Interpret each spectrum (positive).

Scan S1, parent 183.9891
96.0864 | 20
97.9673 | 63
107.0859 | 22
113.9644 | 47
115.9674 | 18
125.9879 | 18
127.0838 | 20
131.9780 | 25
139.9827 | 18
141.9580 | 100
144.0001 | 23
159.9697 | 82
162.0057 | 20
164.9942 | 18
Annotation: No confident match or formula. tR 1.0 min.

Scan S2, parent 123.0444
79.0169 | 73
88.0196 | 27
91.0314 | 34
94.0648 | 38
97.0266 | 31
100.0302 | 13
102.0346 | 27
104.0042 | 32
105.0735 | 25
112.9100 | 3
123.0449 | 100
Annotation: Ion formula probably C7H7O2+. tR 2.9 min.

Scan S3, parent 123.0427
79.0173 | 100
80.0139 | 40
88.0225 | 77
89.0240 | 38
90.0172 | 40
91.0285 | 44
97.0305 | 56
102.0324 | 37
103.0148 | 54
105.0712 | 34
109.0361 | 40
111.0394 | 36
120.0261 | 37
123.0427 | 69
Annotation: Not annotated. tR 2.9 min.

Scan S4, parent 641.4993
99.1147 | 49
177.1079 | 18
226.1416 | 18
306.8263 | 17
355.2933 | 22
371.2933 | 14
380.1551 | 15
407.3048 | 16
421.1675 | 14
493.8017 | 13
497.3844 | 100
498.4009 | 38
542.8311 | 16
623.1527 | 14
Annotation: Ion formula probably C37H69O8+. Much of the strong signal is not assigned to this ion. tR 7.6 min.

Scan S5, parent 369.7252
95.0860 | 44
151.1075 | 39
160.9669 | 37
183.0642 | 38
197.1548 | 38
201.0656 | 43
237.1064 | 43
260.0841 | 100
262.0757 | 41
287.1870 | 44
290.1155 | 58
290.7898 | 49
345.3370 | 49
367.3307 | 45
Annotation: Unknown. tR 8.0 min.

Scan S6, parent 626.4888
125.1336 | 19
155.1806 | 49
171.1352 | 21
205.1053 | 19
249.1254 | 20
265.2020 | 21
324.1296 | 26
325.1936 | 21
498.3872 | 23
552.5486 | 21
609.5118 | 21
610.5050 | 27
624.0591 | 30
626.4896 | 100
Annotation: No annotation. tR 8.2 min.

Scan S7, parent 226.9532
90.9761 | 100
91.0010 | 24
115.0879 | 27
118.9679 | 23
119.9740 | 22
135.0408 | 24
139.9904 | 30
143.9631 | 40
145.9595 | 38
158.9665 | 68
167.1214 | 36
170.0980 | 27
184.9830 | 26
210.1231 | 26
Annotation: Unassigned. tR 8.9 min.

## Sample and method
Source: Pan troglodytes
Mass spectrometer: maXis
Study design: Skin swabs from Hadza people and from chimpanzees, plus environmental items such as repellents, were profiled by untargeted LC-MS/MS. The design compares skin of different body sites and species against control blanks.
Preparation in this study: Skin swabs extracted; C18 reversed-phase LC-MS/MS, positive mode, maXis qTOF.
Method: C18 reversed-phase, positive mode, maXis
Material: skin swab
Data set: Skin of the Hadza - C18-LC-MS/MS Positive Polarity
Keywords: food, honey, plants, environment
MassIVE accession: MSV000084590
